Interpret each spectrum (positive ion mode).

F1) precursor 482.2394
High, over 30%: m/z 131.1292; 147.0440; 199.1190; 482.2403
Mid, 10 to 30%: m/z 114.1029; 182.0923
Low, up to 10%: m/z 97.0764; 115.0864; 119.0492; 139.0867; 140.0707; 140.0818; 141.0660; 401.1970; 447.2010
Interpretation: Tentative composition C25H32N5O5+. (p = 0.51). tR 6.3 min.
Peak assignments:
- 114.1029 = C5H12N3+
- 115.0864 = C5H11N2O+
- 131.1292 = C5H15N4+
- 139.0867 = C7H11N2O+
- 140.0707 = C7H10NO2+
- 141.0660 = C6H9N2O2+
- 147.0440 = C9H7O2+
- 182.0923 = C8H12N3O2+
- 199.1190 = C8H15N4O2+
- 482.2403 = C25H32N5O5+ (precursor)

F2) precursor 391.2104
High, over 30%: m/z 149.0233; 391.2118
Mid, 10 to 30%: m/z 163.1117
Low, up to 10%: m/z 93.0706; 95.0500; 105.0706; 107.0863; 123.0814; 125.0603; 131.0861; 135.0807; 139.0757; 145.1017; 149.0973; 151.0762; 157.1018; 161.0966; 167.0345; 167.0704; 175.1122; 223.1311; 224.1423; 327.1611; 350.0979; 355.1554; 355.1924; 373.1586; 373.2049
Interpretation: Tentative composition C22H31O6+. (p = 0.60). tR 6.1 min.
Peak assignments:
- 93.0706 = C7H9+
- 95.0500 = C6H7O+
- 105.0706 = C8H9+
- 107.0863 = C8H11+
- 123.0814 = C8H11O+
- 125.0603 = C7H9O2+
- 131.0861 = C10H11+
- 135.0807 = C9H11O+
- 139.0757 = C8H11O2+
- 145.1017 = C11H13+
- 149.0233 = C8H5O3+
- 149.0973 = C10H13O+
- 151.0762 = C9H11O2+
- 157.1018 = C12H13+
- 161.0966 = C11H13O+
- 163.1117 = C11H15O+
- 167.0345 = C8H7O4+
- 167.0704 = C9H11O3+
- 175.1122 = C12H15O+
- 391.2118 = C22H31O6+ (precursor)

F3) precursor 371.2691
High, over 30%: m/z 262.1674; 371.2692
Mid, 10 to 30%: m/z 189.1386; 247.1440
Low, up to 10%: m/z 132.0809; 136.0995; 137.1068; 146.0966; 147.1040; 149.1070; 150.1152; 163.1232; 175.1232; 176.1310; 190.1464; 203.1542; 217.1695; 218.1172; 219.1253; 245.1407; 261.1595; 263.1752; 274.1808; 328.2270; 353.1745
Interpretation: Formula candidates: C23H35N2O2+, score 0.75. Top candidate: [M+H]+ of C23H34N2O2. If C23H35N2O2+: fragments: 328.2270 C21H30NO2+, 263.1752 C15H23N2O2+, 261.1595 C15H21N2O2+, 247.1440 C14H19N2O2+, 218.1172 C13H16NO2+, 203.1542 C13H19N2+, 189.1386 C12H17N2+, 175.1232 C11H15N2+, 163.1232 C10H15N2+, 149.1070 C9H13N2+, 132.0809 C9H10N+. tR 6.8 min.

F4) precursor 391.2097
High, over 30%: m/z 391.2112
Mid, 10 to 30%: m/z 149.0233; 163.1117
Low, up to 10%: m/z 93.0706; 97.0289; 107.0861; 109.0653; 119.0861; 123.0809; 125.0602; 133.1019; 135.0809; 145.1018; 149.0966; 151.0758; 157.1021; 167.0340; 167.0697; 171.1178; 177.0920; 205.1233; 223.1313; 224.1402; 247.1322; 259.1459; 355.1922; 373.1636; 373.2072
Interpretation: Tentative composition C22H31O6+. (p = 0.60). tR 6.3 min.
Peak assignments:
- 93.0706 = C7H9+
- 97.0289 = C5H5O2+
- 107.0861 = C8H11+
- 109.0653 = C7H9O+
- 119.0861 = C9H11+
- 123.0809 = C8H11O+
- 125.0602 = C7H9O2+
- 133.1019 = C10H13+
- 135.0809 = C9H11O+
- 145.1018 = C11H13+
- 149.0233 = C8H5O3+
- 149.0966 = C10H13O+
- 151.0758 = C9H11O2+
- 157.1021 = C12H13+
- 163.1117 = C11H15O+
- 167.0340 = C8H7O4+
- 167.0697 = C9H11O3+
- 171.1178 = C13H15+
- 177.0920 = C11H13O2+
- 205.1233 = C13H17O2+
- 355.1922 = C22H27O4+
- 391.2112 = C22H31O6+ (precursor)

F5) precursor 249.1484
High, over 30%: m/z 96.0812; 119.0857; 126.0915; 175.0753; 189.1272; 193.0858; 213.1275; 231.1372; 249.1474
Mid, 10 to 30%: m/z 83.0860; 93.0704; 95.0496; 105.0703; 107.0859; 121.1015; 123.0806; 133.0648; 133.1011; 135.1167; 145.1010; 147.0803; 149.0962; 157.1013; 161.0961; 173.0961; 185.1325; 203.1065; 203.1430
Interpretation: Mass differences fit 2 H2O to 213.1275, CH2O2 to 203.1430, C4H8 to 193.0858, C2H4O2 to 189.1272. By mass alone: 157.1013 C12H13+, 149.0962 C10H13O+, 145.1010 C11H13+, 135.1167 C10H15+, 133.1011 C10H13+, 126.0915 C7H12NO+, 123.0806 C8H11O+, 121.1015 C9H13+, 119.0857 C9H11+, 107.0859 C8H11+, 105.0703 C8H9+, 96.0812 C6H10N+, 95.0496 C6H7O+, 93.0704 C7H9+, 83.0860 C6H11+. tR 6.9 min.

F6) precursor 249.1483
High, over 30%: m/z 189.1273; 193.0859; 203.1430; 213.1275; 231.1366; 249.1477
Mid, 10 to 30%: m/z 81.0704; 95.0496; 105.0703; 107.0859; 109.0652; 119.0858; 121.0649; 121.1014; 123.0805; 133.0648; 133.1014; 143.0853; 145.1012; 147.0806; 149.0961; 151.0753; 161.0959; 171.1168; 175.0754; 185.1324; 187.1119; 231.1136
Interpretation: Ion C15H21O3+, likely [M+H]+ of C15H20O3; structure open. (p = 0.87). tR 6.4 min.
Peak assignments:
- 81.0704 = C6H9+
- 95.0496 = C6H7O+
- 105.0703 = C8H9+
- 107.0859 = C8H11+
- 109.0652 = C7H9O+
- 119.0858 = C9H11+
- 121.0649 = C8H9O+
- 121.1014 = C9H13+
- 123.0805 = C8H11O+
- 133.0648 = C9H9O+
- 133.1014 = C10H13+
- 143.0853 = C11H11+
- 145.1012 = C11H13+
- 147.0806 = C10H11O+
- 149.0961 = C10H13O+
- 151.0753 = C9H11O2+
- 161.0959 = C11H13O+
- 171.1168 = C13H15+
- 175.0754 = C11H11O2+
- 185.1324 = C14H17+
- 187.1119 = C13H15O+
- 189.1273 = C13H17O+
- 193.0859 = C11H13O3+
- 203.1430 = C14H19O+
- 213.1275 = C15H17O+
- 249.1477 = C15H21O3+ (precursor)

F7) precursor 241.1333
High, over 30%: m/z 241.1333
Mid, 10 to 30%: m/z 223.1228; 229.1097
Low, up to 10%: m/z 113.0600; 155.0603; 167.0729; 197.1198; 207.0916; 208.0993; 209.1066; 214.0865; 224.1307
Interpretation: Ion C15H17N2O+, likely [M+H]+ of C15H16N2O; structure open. (p = 0.86). tR 6.8 min.
Peak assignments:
- 155.0603 = C10H7N2+
- 197.1198 = C14H15N+•
- 207.0916 = C14H11N2+
- 223.1228 = C15H15N2+
- 241.1333 = C15H17N2O+ (precursor)

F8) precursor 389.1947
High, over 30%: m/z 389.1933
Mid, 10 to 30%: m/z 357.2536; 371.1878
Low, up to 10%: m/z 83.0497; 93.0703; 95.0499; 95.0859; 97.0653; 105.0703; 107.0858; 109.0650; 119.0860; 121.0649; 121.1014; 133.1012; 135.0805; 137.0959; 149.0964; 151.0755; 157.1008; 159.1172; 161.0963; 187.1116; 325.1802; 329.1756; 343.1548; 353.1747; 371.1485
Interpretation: Mass differences fit 2 H2O to 353.1747, C2H6O to 343.1548, C2H4O2 to 329.1756, CH2O2 + H2O to 325.1802. By mass alone: 159.1172 C12H15+, 149.0964 C10H13O+, 137.0959 C9H13O+, 135.0805 C9H11O+, 133.1012 C10H13+, 121.1014 C9H13+, 121.0649 C8H9O+, 119.0860 C9H11+, 109.0650 C7H9O+, 107.0858 C8H11+, 105.0703 C8H9+, 97.0653 C6H9O+, 95.0859 C7H11+, 93.0703 C7H9+, 83.0497 C5H7O+. tR 6.4 min.

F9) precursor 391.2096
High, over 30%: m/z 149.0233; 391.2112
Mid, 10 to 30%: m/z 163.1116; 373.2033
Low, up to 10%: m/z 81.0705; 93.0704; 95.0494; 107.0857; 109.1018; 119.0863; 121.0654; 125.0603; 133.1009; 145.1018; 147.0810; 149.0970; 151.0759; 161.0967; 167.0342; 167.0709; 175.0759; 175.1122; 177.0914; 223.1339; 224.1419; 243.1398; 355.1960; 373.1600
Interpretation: Tentative composition C22H31O6+. (p = 0.60). tR 6.6 min.
Peak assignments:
- 81.0705 = C6H9+
- 93.0704 = C7H9+
- 95.0494 = C6H7O+
- 107.0857 = C8H11+
- 109.1018 = C8H13+
- 119.0863 = C9H11+
- 121.0654 = C8H9O+
- 125.0603 = C7H9O2+
- 133.1009 = C10H13+
- 145.1018 = C11H13+
- 147.0810 = C10H11O+
- 149.0233 = C8H5O3+
- 149.0970 = C10H13O+
- 151.0759 = C9H11O2+
- 161.0967 = C11H13O+
- 163.1116 = C11H15O+
- 167.0342 = C8H7O4+
- 167.0709 = C9H11O3+
- 175.0759 = C11H11O2+
- 175.1122 = C12H15O+
- 177.0914 = C11H13O2+
- 223.1339 = C13H19O3+
- 391.2112 = C22H31O6+ (precursor)

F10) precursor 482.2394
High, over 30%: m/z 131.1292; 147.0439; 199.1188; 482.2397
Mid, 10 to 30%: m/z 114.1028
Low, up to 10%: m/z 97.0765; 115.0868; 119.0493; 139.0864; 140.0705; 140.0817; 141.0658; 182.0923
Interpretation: Tentative composition C25H32N5O5+. (p = 0.51). tR 6.1 min.
Peak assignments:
- 114.1028 = C5H12N3+
- 131.1292 = C5H15N4+
- 139.0864 = C7H11N2O+
- 140.0705 = C7H10NO2+
- 141.0658 = C6H9N2O2+
- 147.0439 = C9H7O2+
- 182.0923 = C8H12N3O2+
- 199.1188 = C8H15N4O2+
- 482.2397 = C25H32N5O5+ (precursor)

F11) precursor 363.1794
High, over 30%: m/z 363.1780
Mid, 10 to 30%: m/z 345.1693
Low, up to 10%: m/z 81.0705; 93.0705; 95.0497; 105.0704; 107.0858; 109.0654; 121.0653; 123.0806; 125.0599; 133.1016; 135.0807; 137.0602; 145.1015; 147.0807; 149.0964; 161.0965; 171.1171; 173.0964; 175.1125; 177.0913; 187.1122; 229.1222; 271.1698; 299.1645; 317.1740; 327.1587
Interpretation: Mass differences fit H2O to 345.1693, 2 H2O to 327.1587, CH2O2 to 317.1740, CH2O2 + H2O to 299.1645. By mass alone: 171.1171 C13H15+, 149.0964 C10H13O+, 145.1015 C11H13+, 137.0602 C8H9O2+, 135.0807 C9H11O+, 133.1016 C10H13+, 125.0599 C7H9O2+, 123.0806 C8H11O+, 121.0653 C8H9O+, 109.0654 C7H9O+, 107.0858 C8H11+, 105.0704 C8H9+, 95.0497 C6H7O+, 93.0705 C7H9+, 81.0705 C6H9+. tR 6.4 min.

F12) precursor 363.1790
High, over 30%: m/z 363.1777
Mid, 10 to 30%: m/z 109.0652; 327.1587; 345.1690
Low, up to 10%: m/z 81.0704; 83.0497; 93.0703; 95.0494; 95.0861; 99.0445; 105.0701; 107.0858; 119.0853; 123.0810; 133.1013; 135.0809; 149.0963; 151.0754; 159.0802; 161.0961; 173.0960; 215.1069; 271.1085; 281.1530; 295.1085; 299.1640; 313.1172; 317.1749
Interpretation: Mass differences fit H2O to 345.1690, 2 H2O to 327.1587, CH2O2 to 317.1749, CH2O2 + H2O to 299.1640. Formula candidates: C20H27O6+, score 0.85. Top candidate: [M+H]+ of C20H26O6. If C20H27O6+: assigned ions: 345.1690 C20H25O5+, 327.1587 C20H23O4+, 317.1749 C19H25O4+, 299.1640 C19H23O3+, 215.1069 C14H15O2+, 173.0960 C12H13O+, 161.0961 C11H13O+, 159.0802 C11H11O+, 151.0754 C9H11O2+, 149.0963 C10H13O+, 135.0809 C9H11O+, 133.1013 C10H13+, 123.0810 C8H11O+, 119.0853 C9H11+, 109.0652 C7H9O+, 107.0858 C8H11+, 105.0701 C8H9+, 99.0445 C5H7O2+, 95.0861 C7H11+, 95.0494 C6H7O+, 93.0703 C7H9+, 83.0497 C5H7O+, 81.0704 C6H9+. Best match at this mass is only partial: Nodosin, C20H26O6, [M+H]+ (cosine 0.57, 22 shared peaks). tR 6.5 min.

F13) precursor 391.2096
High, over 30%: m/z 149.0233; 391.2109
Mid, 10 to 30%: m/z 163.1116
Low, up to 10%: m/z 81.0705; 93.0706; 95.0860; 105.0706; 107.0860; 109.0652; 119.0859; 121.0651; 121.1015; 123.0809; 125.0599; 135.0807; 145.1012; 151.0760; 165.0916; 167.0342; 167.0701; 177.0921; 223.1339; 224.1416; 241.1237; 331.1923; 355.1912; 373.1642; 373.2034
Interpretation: Tentative composition C22H31O6+. (p = 0.60). tR 6.4 min.
Peak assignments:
- 81.0705 = C6H9+
- 93.0706 = C7H9+
- 95.0860 = C7H11+
- 105.0706 = C8H9+
- 107.0860 = C8H11+
- 109.0652 = C7H9O+
- 119.0859 = C9H11+
- 121.0651 = C8H9O+
- 121.1015 = C9H13+
- 123.0809 = C8H11O+
- 125.0599 = C7H9O2+
- 135.0807 = C9H11O+
- 145.1012 = C11H13+
- 149.0233 = C8H5O3+
- 151.0760 = C9H11O2+
- 163.1116 = C11H15O+
- 165.0916 = C10H13O2+
- 167.0342 = C8H7O4+
- 167.0701 = C9H11O3+
- 177.0921 = C11H13O2+
- 223.1339 = C13H19O3+
- 241.1237 = C16H17O2+
- 355.1912 = C22H27O4+
- 391.2109 = C22H31O6+ (precursor)

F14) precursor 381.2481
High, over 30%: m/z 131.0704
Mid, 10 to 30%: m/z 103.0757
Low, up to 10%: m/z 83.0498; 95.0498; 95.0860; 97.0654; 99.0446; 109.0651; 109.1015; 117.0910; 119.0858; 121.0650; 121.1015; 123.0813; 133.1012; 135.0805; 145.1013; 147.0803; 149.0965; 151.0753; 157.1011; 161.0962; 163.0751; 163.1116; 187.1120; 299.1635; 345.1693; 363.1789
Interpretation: Tentative composition C18H37O8+. (p = 0.59). tR 6.4 min.
Peak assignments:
- 103.0757 = C5H11O2+
- 109.0651 = C7H9O+
- 117.0910 = C6H13O2+
- 123.0813 = C8H11O+
- 131.0704 = C6H11O3+
- 135.0805 = C9H11O+
- 161.0962 = C11H13O+

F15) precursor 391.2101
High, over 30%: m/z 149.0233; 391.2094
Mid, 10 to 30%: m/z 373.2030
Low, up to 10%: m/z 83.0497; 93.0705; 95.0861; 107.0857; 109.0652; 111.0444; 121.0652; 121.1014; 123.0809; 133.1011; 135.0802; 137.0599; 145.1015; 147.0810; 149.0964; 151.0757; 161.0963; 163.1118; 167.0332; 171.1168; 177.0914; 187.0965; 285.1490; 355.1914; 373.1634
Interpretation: Formula candidates: C22H31O6+, score 0.88; C21H28N4NaO2+, score 0.08. If C22H31O6+: fragment formulas: 373.2030 C22H29O5+, 355.1914 C22H27O4+, 285.1490 C18H21O3+, 187.0965 C9H15O4+, 177.0914 C11H13O2+, 171.1168 C13H15+, 163.1118 C11H15O+, 161.0963 C11H13O+, 151.0757 C9H11O2+, 149.0964 C10H13O+, 149.0233 C8H5O3+, 147.0810 C10H11O+, 145.1015 C11H13+, 137.0599 C8H9O2+, 135.0802 C9H11O+, 133.1011 C10H13+, 123.0809 C8H11O+, 121.1014 C9H13+, 121.0652 C8H9O+, 111.0444 C6H7O2+, 109.0652 C7H9O+, 107.0857 C8H11+, 95.0861 C7H11+, 93.0705 C7H9+, 83.0497 C5H7O+. tR 6.7 min.

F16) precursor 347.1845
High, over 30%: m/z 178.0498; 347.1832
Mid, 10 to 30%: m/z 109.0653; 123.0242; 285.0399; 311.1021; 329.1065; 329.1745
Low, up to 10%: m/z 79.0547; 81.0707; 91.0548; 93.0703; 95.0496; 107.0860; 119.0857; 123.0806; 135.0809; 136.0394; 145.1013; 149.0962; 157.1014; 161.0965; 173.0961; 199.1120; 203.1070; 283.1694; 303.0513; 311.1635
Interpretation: Mass differences fit H2O to 329.1745. By mass alone: 157.1014 C12H13+, 149.0962 C10H13O+, 145.1013 C11H13+, 135.0809 C9H11O+, 123.0806 C8H11O+, 119.0857 C9H11+, 109.0653 C7H9O+, 107.0860 C8H11+, 95.0496 C6H7O+, 93.0703 C7H9+, 91.0548 C7H7+, 79.0547 C6H7+. tR 6.2 min.

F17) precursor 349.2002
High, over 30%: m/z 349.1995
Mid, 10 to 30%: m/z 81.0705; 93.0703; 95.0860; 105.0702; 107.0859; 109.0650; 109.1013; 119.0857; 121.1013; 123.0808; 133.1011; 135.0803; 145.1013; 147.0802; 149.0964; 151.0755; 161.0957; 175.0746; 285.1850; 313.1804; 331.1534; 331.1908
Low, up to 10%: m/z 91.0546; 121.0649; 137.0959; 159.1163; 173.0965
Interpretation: Ion C20H29O5+, likely [M+H]+ of C20H28O5; structure open. (p = 0.72). tR 6.5 min.
Peak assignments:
- 81.0705 = C6H9+
- 91.0546 = C7H7+
- 93.0703 = C7H9+
- 95.0860 = C7H11+
- 105.0702 = C8H9+
- 107.0859 = C8H11+
- 109.0650 = C7H9O+
- 109.1013 = C8H13+
- 119.0857 = C9H11+
- 121.0649 = C8H9O+
- 121.1013 = C9H13+
- 123.0808 = C8H11O+
- 133.1011 = C10H13+
- 135.0803 = C9H11O+
- 137.0959 = C9H13O+
- 145.1013 = C11H13+
- 147.0802 = C10H11O+
- 149.0964 = C10H13O+
- 151.0755 = C9H11O2+
- 159.1163 = C12H15+
- 161.0957 = C11H13O+
- 173.0965 = C12H13O+
- 285.1850 = C19H25O2+
- 313.1804 = C20H25O3+
- 331.1908 = C20H27O4+
- 349.1995 = C20H29O5+ (precursor)

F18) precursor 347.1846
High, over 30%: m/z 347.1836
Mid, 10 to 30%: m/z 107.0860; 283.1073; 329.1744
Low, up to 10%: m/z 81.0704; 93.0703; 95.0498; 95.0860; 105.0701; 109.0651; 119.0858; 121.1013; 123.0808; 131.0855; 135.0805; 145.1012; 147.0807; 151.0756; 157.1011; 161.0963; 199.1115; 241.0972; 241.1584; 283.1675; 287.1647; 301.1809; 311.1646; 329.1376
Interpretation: Mass differences fit H2O to 329.1744, 2 H2O to 311.1646, CH2O2 to 301.1809, C2H4O2 to 287.1647. By mass alone: 157.1011 C12H13+, 145.1012 C11H13+, 135.0805 C9H11O+, 131.0855 C10H11+, 123.0808 C8H11O+, 121.1013 C9H13+, 119.0858 C9H11+, 109.0651 C7H9O+, 107.0860 C8H11+, 105.0701 C8H9+, 95.0860 C7H11+, 95.0498 C6H7O+, 93.0703 C7H9+, 81.0704 C6H9+. tR 6.8 min.

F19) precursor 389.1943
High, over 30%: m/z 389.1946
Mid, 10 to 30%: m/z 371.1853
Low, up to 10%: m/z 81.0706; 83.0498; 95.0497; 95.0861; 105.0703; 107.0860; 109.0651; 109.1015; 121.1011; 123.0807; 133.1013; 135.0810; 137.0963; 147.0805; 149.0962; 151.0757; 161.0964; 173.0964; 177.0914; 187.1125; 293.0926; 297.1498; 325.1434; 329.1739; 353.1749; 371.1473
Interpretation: Tentative composition C22H29O6+. A better scan would help confirm this. (p = 0.72). tR 6.7 min.
Peak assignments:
- 81.0706 = C6H9+
- 83.0498 = C5H7O+
- 95.0497 = C6H7O+
- 95.0861 = C7H11+
- 105.0703 = C8H9+
- 107.0860 = C8H11+
- 109.0651 = C7H9O+
- 109.1015 = C8H13+
- 121.1011 = C9H13+
- 123.0807 = C8H11O+
- 133.1013 = C10H13+
- 135.0810 = C9H11O+
- 137.0963 = C9H13O+
- 147.0805 = C10H11O+
- 149.0962 = C10H13O+
- 151.0757 = C9H11O2+
- 161.0964 = C11H13O+
- 173.0964 = C12H13O+
- 177.0914 = C11H13O2+
- 187.1125 = C13H15O+
- 297.1498 = C19H21O3+
- 325.1434 = C20H21O4+
- 353.1749 = C22H25O4+
- 371.1853 = C22H27O5+
- 389.1946 = C22H29O6+ (precursor)
Structure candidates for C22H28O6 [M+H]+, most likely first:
- Quassin, COC1=CC(C)C2CC3OC(=O)CC4C(C)=C(OC)C(=O)C(C2(C)C1=O)C34C 0.10
- COC1=CC(C)C2CC3OC(=O)C=C4C(C)C5OCOC5C(C43C)C2(C)C1=O 0.08
- CC12CCC(=O)C=C1CCC1C2C(=O)CC2(C)C1CCC21OC(=O)C(O)C1O 0.03
- none of these 0.79

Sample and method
Source given for the study: environmental samples
Acquired on: Q Exactive
Study design: Coastal seawater samples from Algoa Bay, South Africa, collected in 2019, were extracted and profiled by untargeted LC-MS/MS to characterise dissolved organic matter. Runs include DOM samples, Green and Salty sample groups, blanks and pooled QCs.
Preparation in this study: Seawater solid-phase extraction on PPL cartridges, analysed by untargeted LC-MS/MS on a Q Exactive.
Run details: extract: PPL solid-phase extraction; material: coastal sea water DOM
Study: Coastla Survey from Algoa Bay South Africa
